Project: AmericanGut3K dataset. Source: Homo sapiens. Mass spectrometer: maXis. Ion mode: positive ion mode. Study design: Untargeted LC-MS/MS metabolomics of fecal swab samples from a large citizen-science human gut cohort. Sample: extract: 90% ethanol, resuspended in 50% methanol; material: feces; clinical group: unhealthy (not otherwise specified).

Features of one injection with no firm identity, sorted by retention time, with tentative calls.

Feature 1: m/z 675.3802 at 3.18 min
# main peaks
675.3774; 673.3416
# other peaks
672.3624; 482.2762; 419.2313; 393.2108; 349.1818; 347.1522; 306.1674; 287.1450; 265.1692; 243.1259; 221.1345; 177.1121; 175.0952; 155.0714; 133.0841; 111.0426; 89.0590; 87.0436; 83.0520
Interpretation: Best ion formula, uncertain: C30H59O16+. This scan alone may not settle the call.

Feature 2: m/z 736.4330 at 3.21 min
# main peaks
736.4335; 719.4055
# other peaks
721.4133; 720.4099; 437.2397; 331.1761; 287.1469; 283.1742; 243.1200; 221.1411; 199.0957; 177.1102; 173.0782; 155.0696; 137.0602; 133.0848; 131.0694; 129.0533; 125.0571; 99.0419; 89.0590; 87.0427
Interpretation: Best ion formula, uncertain: C32H66NO17+.
Peak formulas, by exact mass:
- m/z 736.4335 C32H66NO17+ precursor
- m/z 719.4055 C32H63O17+ (loss of NH3)
- m/z 287.1469 C14H23O6+
- m/z 177.1102 C8H17O4+
- m/z 155.0696 C8H11O3+
- m/z 133.0848 C6H13O3+
- m/z 131.0694 C6H11O3+
- m/z 89.0590 C4H9O2+
- m/z 87.0427 C4H7O2+

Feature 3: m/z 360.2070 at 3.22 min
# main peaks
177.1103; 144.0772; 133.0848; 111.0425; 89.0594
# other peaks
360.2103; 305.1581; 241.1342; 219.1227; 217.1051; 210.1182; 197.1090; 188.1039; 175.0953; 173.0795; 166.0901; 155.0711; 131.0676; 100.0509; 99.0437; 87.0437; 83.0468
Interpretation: Small ions: 89.0594 C4H9O2+, 87.0437 C4H7O2+. Often a marker: 89.0594 (polyethylene glycol unit); isomers are possible.

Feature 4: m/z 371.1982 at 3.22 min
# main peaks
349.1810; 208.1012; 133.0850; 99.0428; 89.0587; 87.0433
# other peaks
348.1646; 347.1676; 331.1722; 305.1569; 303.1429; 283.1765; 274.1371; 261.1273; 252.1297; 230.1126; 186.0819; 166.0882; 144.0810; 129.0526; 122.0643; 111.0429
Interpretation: Small ions: 144.0810 C10H10N+, 89.0587 C4H9O2+, 87.0433 C4H7O2+. Often a marker: 89.0587 (polyethylene glycol unit); isomers are possible.

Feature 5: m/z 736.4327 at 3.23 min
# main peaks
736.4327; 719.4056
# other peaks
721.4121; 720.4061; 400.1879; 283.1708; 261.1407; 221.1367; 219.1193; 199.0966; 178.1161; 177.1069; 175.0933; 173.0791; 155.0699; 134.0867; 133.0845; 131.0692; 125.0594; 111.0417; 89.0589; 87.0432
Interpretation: Best ion formula, uncertain: C32H66NO17+.
Peak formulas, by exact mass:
- m/z 736.4327 C32H66NO17+ precursor
- m/z 719.4056 C32H63O17+ (loss of NH3)
- m/z 400.1879 C26H26NO3+
- m/z 221.1367 C10H21O5+
- m/z 199.0966 C10H15O4+
- m/z 173.0791 C8H13O4+
- m/z 155.0699 C8H11O3+
- m/z 133.0845 C6H13O3+
- m/z 131.0692 C6H11O3+
- m/z 125.0594 C7H9O2+
- m/z 89.0589 C4H9O2+
- m/z 87.0432 C4H7O2+

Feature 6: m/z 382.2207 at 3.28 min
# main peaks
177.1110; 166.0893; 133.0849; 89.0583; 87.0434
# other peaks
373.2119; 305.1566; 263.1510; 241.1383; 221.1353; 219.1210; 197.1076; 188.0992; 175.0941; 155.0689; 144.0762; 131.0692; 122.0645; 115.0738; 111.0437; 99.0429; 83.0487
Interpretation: Best ion formula, uncertain: C20H32NO6+. This scan alone may not settle the call.
Peak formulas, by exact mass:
- m/z 221.1353 C10H21O5+ (loss of C10H11NO)
- m/z 219.1210 C10H19O5+ (loss of C10H13NO)
- m/z 177.1110 C8H17O4+
- m/z 175.0941 C8H15O4+
- m/z 155.0689 C8H11O3+
- m/z 133.0849 C6H13O3+
- m/z 131.0692 C6H11O3+
- m/z 115.0738 C6H11O2+
- m/z 111.0437 C6H7O2+
- m/z 99.0429 C5H7O2+
- m/z 89.0583 C4H9O2+
- m/z 87.0434 C4H7O2+
- m/z 83.0487 C5H7O+

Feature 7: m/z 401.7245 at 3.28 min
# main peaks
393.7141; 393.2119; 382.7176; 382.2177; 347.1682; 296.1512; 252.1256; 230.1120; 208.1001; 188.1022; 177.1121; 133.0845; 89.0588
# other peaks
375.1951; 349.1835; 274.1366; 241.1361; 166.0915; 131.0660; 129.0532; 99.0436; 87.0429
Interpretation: Small ions: 89.0588 C4H9O2+, 87.0429 C4H7O2+. Often a marker: 89.0588 (polyethylene glycol unit); isomers are possible.

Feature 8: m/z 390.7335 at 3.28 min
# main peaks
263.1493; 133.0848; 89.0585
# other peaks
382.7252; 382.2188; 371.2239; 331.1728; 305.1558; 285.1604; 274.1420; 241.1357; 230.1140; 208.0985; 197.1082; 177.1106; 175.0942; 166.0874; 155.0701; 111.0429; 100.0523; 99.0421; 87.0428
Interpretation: Small ions: 89.0585 C4H9O2+, 87.0428 C4H7O2+. Often a marker: 89.0585 (polyethylene glycol unit); isomers are possible.

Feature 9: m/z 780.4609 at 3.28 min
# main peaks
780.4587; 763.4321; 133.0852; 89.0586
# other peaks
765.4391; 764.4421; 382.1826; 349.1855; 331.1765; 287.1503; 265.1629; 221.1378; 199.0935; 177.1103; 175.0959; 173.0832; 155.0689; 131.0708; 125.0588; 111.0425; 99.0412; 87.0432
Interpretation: Neutral losses: NH3 to 763.4321. Small ions: 89.0586 C4H9O2+, 87.0432 C4H7O2+. Often a marker: 89.0586 (polyethylene glycol unit); isomers are possible.

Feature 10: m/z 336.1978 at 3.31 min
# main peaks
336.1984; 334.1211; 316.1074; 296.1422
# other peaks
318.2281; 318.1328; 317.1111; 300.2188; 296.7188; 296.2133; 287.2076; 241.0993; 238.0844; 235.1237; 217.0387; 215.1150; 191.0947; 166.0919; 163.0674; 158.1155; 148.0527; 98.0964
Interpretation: Neutral losses: HCl to 300.2188. Small ions: 98.0964 C6H12N+.

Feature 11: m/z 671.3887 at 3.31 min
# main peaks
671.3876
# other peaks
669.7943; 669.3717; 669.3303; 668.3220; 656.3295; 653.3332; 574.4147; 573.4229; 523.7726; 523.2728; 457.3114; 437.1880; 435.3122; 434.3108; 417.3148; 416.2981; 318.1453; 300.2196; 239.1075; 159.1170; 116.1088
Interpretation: Small ions: 159.1170 C12H15+.

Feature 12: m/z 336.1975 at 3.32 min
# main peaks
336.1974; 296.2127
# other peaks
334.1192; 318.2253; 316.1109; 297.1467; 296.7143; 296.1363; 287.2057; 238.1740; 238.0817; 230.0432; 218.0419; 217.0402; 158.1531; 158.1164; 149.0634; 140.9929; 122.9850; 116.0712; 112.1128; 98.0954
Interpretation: Small ions: 116.0712 C5H10NO2+, 112.1128 C7H14N+, 98.0954 C6H12N+.

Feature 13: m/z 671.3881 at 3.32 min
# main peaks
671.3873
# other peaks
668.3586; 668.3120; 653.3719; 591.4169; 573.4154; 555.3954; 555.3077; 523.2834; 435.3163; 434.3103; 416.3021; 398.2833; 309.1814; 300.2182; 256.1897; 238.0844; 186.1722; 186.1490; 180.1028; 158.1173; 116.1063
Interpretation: Neutral losses: H2O to 653.3719, HPO3 to 591.4169.

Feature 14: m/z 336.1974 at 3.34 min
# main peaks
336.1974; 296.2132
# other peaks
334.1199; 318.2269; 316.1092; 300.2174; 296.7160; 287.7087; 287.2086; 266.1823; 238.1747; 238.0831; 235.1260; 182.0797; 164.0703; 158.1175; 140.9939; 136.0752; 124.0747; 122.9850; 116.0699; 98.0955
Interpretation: Small ions: 116.0699 C5H10NO2+, 98.0955 C6H12N+.

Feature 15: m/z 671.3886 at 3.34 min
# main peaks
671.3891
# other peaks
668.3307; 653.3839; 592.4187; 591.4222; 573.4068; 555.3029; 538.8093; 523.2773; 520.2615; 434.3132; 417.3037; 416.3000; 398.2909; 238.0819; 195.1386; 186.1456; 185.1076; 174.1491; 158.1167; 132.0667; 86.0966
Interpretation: Neutral losses: H3PO4 to 573.4068. Small ions: 174.1491 C9H20NO2+, 86.0966 C5H12N+. Often a marker: 86.0966 (leucine or isoleucine immonium); isomers are possible.

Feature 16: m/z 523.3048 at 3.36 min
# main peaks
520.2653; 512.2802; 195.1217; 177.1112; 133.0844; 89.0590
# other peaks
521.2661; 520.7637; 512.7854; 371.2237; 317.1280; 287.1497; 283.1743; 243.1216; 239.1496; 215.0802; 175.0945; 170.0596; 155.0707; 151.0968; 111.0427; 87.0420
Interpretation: Small ions: 89.0590 C4H9O2+. Often a marker: 89.0590 (polyethylene glycol unit); isomers are possible.

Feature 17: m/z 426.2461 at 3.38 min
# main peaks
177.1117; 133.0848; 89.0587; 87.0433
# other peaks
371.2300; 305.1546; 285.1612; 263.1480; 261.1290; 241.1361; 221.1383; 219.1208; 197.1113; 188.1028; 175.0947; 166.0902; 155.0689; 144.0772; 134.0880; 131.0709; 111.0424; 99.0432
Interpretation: Small ions: 89.0587 C4H9O2+, 87.0433 C4H7O2+. Often a marker: 89.0587 (polyethylene glycol unit); isomers are possible.

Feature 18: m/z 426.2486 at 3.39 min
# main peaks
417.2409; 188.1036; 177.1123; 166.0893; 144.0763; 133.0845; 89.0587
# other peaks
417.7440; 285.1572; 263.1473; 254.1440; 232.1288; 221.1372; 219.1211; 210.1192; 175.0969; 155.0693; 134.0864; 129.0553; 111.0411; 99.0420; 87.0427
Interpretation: Small ions: 89.0587 C4H9O2+, 87.0427 C4H7O2+. Often a marker: 89.0587 (polyethylene glycol unit); isomers are possible.

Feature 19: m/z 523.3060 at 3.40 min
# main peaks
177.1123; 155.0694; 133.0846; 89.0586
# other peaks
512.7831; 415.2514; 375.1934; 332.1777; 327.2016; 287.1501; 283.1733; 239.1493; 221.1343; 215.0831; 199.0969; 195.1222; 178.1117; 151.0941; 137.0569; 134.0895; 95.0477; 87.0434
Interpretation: Small ions: 89.0586 C4H9O2+, 87.0434 C4H7O2+. Often a marker: 89.0586 (polyethylene glycol unit); isomers are possible.

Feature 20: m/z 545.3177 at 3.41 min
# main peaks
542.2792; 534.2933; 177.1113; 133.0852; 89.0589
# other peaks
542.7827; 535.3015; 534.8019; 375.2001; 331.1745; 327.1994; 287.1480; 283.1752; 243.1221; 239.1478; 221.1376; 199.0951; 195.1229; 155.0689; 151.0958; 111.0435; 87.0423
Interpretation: Likely formula C24H48O13 ([M+H]+, ion C24H49O13+). This scan alone may not settle the call.
Peak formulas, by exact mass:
- m/z 327.1994 C14H31O8+
- m/z 287.1480 C14H23O6+
- m/z 283.1752 C12H27O7+
- m/z 243.1221 C12H19O5+
- m/z 239.1478 C10H23O6+
- m/z 221.1376 C10H21O5+
- m/z 199.0951 C10H15O4+
- m/z 195.1229 C8H19O5+
- m/z 177.1113 C8H17O4+
- m/z 155.0689 C8H11O3+
- m/z 151.0958 C6H15O4+
- m/z 133.0852 C6H13O3+
- m/z 111.0435 C6H7O2+
- m/z 89.0589 C4H9O2+
- m/z 87.0423 C4H7O2+
Candidates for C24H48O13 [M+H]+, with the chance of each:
- CC(=O)OCCOCCOCCOCCOCCOCCOCCOCCOCCOCCOCCO (in silico) (0.14)
- other (0.86)

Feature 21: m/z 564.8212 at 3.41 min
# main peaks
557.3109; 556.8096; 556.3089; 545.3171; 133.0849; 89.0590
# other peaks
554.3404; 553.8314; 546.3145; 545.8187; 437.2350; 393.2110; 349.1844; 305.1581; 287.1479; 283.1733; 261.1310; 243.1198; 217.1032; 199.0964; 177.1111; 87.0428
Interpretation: Small ions: 89.0590 C4H9O2+, 87.0428 C4H7O2+. Often a marker: 89.0590 (polyethylene glycol unit); isomers are possible.

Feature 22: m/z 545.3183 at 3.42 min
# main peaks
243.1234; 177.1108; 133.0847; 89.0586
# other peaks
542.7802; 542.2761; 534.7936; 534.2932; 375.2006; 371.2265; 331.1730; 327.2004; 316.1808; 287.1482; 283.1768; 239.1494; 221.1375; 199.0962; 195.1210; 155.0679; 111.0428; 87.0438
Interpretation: Likely formula C24H48O13 ([M+H]+, ion C24H49O13+). This scan alone may not settle the call.
Peak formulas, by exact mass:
- m/z 371.2265 C16H35O9+ (loss of C8H14O4)
- m/z 327.2004 C14H31O8+
- m/z 287.1482 C14H23O6+
- m/z 243.1234 C12H19O5+
- m/z 239.1494 C10H23O6+
- m/z 221.1375 C10H21O5+
- m/z 199.0962 C10H15O4+
- m/z 195.1210 C8H19O5+
- m/z 177.1108 C8H17O4+
- m/z 133.0847 C6H13O3+
- m/z 111.0428 C6H7O2+
- m/z 89.0586 C4H9O2+
- m/z 87.0438 C4H7O2+
Candidates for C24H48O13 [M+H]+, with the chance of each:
- CC(=O)OCCOCCOCCOCCOCCOCCOCCOCCOCCOCCOCCO (in silico) (0.14)
- other (0.86)
